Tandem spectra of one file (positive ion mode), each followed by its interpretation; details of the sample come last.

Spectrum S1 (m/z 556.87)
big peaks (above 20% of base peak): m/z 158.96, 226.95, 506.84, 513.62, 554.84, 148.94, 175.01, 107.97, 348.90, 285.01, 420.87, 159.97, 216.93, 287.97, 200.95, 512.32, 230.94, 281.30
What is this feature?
Reads as inorganic or metal-containing ion. tR 10.9 min.

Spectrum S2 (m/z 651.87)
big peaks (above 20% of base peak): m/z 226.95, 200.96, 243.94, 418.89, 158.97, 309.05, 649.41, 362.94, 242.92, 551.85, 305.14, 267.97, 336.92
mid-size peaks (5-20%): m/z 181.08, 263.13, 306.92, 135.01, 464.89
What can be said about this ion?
Reads as inorganic or metal-containing ion. tR 10.9 min.

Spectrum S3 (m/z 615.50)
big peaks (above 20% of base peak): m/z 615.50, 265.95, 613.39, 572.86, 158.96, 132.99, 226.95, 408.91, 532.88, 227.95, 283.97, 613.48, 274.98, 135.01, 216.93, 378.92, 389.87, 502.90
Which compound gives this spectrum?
Reads as inorganic or metal-containing ion. tR 11.7 min.

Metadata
Source: Homo sapiens
MS platform: maXis
Run details: material: sputum; extract: ethyl acetate then methanol; clinical group: cystic fibrosis; method: Bruker maXis qTOF, positive mode, LC-MS/MS
Dataset: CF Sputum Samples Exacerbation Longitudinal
Keywords: cystic fibrosis, sputum
